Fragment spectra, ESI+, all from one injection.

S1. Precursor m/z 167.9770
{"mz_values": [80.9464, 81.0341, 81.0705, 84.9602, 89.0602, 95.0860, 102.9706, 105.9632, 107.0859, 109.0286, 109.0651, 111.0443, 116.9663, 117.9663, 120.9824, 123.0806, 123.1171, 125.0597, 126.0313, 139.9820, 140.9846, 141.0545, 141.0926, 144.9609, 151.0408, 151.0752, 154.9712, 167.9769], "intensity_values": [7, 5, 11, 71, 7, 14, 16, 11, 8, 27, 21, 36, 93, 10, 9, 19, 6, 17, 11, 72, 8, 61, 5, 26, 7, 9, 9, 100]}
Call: Reads as inorganic or metal-containing ion. (p = 0.80). Eluted at 88 s.

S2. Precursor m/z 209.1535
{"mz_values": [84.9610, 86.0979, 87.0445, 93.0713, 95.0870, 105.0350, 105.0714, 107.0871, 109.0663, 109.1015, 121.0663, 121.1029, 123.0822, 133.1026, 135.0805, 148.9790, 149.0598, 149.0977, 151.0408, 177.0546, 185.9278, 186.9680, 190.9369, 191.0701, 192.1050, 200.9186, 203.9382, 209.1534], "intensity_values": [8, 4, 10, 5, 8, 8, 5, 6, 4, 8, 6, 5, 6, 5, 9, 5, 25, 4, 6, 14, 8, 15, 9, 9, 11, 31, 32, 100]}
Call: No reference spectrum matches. No formula scored well. Small ions: 135.0805 C9H11O+, 109.1015 C8H13+, 87.0445 C4H7O2+. Eluted at 83 s.

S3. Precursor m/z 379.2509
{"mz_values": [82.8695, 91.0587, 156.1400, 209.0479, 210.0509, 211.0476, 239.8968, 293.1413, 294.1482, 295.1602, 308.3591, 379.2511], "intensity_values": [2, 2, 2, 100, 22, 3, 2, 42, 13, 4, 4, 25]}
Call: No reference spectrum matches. Ranked ion formulas (unconfirmed): C19H39O5S+ (score 0.48, explains 55%). Eluted at 83 s.

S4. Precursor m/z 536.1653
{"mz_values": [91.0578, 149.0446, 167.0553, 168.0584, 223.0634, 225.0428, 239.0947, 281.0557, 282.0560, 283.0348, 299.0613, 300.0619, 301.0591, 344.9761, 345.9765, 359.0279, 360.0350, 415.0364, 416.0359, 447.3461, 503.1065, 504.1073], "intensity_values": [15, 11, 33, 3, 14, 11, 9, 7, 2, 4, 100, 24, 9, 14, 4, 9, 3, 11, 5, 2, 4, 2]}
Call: Reads as siloxane background ion. (p = 0.95). Eluted at 86 s.

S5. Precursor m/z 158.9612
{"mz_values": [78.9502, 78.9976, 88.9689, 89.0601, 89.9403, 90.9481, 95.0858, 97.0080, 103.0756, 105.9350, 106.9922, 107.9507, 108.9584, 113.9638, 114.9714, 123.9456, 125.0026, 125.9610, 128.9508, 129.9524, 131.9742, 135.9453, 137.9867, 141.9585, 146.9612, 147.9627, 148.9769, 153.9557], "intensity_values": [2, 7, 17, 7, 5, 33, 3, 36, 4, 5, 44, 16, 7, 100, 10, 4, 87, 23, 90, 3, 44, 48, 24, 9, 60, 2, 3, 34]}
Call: Reads as inorganic or metal-containing ion. (p = 0.80). Eluted at 82 s.

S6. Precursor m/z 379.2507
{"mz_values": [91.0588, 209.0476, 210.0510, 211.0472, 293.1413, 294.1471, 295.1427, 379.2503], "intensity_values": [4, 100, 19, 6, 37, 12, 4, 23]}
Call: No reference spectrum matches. Ranked ion formulas (unconfirmed): C19H39O5S+ (score 0.13, explains 53%). Eluted at 89 s.

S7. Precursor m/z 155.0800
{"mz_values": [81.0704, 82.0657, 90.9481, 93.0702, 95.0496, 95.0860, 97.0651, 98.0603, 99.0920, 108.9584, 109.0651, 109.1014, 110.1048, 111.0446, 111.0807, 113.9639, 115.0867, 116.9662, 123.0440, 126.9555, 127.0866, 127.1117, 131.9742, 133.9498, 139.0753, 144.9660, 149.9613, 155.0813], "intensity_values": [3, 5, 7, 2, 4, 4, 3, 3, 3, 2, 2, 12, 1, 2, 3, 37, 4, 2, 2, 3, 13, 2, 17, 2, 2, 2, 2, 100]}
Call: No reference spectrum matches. No formula scored well. Small ions: 115.0867 C5H11N2O+, 111.0807 C7H11O+, 109.0651 C7H9O+, 99.0920 C5H11N2+, 98.0603 C5H8NO+, 97.0651 C6H9O+, 95.0496 C6H7O+. Eluted at 86 s.

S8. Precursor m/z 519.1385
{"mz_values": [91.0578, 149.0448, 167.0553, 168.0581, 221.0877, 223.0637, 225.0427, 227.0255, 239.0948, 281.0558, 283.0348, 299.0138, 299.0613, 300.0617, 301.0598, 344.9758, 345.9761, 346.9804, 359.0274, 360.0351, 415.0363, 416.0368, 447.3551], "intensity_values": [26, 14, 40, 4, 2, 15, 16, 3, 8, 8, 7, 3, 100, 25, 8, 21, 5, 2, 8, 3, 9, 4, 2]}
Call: Reads as siloxane background ion. (p = 0.95). Eluted at 87 s.

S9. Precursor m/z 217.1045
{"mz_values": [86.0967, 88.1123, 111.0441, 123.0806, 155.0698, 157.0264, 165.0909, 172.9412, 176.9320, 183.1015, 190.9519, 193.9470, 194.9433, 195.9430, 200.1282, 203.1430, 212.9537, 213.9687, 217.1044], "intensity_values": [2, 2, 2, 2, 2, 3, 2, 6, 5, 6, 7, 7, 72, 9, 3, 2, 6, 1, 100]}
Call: Reads as inorganic or metal-containing ion. This scan alone may not settle the call. (p = 0.78). Eluted at 84 s.

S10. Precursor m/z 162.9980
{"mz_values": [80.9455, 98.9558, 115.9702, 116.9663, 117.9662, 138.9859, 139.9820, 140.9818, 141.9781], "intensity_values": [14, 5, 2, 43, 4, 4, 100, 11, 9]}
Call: Reads as inorganic or metal-containing ion. (p = 0.80). Eluted at 81 s.

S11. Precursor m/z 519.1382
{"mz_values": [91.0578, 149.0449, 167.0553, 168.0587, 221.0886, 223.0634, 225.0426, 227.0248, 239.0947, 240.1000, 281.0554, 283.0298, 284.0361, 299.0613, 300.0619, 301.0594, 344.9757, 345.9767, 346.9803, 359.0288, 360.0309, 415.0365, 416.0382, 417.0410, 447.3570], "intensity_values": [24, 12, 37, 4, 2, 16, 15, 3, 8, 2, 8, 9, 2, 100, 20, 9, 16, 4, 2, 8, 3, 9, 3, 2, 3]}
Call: Reads as siloxane background ion. (p = 0.95). Eluted at 81 s.

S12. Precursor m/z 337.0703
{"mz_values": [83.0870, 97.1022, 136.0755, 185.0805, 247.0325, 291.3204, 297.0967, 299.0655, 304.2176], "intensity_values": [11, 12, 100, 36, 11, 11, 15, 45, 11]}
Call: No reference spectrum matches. Ranked ion formulas (unconfirmed): C11H17N2O8S+ (score 0.10, explains 60%). Eluted at 86 s.

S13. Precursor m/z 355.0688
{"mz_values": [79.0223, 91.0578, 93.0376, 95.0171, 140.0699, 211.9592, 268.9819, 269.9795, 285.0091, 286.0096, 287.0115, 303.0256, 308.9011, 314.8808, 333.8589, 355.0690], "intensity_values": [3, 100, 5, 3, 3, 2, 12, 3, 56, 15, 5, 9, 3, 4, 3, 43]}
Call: Reads as siloxane background ion. (p = 0.95). Eluted at 86 s.

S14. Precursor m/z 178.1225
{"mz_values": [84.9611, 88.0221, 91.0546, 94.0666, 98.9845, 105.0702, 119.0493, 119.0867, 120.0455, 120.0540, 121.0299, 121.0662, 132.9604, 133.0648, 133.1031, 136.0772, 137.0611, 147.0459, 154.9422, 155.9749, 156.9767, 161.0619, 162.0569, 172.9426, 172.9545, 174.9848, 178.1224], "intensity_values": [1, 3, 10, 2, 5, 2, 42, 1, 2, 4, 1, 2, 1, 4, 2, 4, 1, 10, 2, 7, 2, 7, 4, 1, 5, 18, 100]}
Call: Composition C11H16NO+; not identified further. Eluted at 88 s.

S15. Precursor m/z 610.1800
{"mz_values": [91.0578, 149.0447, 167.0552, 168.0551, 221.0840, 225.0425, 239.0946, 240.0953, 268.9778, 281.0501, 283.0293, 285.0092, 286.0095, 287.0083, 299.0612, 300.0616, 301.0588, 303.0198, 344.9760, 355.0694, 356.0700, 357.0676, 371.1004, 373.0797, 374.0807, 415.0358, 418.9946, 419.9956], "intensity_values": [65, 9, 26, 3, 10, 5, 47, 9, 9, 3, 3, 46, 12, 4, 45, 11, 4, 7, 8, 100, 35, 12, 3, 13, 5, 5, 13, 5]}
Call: Reads as siloxane background ion. (p = 0.95). Eluted at 85 s.

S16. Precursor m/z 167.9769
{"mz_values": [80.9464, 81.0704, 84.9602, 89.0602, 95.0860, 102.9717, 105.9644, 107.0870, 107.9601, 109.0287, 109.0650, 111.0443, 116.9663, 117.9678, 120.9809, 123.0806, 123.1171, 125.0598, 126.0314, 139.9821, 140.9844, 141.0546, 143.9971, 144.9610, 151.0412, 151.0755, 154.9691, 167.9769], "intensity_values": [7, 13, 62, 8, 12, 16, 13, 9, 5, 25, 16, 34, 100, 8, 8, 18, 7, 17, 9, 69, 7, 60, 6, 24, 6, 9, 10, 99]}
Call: Reads as inorganic or metal-containing ion. (p = 0.80). Eluted at 82 s.

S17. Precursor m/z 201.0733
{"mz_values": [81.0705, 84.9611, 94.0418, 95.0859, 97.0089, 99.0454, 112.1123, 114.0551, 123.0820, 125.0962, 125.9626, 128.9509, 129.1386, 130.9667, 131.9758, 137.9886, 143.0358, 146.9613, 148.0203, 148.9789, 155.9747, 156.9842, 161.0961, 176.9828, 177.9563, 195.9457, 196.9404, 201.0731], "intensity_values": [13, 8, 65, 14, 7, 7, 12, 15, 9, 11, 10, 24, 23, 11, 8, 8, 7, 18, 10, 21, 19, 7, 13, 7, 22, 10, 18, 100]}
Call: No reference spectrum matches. No formula scored well. Eluted at 82 s.

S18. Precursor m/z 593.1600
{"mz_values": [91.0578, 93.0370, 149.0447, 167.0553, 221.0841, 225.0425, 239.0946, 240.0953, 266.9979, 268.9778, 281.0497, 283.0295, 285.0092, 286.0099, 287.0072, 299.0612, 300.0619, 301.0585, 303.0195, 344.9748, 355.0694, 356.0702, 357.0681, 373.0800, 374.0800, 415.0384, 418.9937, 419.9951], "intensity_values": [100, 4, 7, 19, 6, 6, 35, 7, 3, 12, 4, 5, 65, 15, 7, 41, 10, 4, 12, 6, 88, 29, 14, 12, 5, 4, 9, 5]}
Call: Reads as siloxane background ion. (p = 0.95). Eluted at 87 s.

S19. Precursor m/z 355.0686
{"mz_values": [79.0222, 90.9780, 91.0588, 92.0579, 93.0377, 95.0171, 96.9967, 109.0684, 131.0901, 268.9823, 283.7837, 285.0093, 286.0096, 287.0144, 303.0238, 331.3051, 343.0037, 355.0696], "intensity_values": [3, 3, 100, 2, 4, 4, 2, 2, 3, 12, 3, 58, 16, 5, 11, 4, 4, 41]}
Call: Reads as siloxane background ion. (p = 0.95). Eluted at 80 s.

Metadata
Species named by the depositors: Homo sapiens
MS platform: Q Exactive
Preparation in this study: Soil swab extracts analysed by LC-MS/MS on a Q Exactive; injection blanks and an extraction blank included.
Treatment: corpse decomposition
Setting: pine forest
Health: pre rupture
Time: 0 days since placement
Material: soil beneath corpse left hip
Data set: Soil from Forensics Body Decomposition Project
